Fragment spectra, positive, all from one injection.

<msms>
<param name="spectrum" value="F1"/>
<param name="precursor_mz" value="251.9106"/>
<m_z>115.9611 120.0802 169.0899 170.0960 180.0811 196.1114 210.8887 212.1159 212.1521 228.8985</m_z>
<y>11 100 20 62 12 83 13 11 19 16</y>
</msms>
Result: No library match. Formula: undetermined. Retention 7.8 min.

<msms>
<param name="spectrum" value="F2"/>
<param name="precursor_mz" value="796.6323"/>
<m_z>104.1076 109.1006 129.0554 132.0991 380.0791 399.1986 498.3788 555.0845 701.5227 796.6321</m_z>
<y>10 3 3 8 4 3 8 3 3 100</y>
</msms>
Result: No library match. Formula: undetermined. Fragments with one fitting formula: 109.1006 C8H13+, 104.1076 C5H14NO+. Often a marker: 104.1076 (choline); isomers are possible. Retention 9.5 min.

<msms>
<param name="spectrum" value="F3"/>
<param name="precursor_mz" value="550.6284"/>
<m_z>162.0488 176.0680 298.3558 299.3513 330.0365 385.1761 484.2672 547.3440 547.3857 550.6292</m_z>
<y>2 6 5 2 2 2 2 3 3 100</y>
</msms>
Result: Ion formula probably C38H80N+. Retention 11.9 min.

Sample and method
Mass spectrometer: impact
Method: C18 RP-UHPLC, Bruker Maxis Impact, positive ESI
Run type: blank
Project: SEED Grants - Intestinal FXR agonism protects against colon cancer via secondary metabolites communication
Keywords: SEED Grants, Mouse, GNPS, Metabolomics
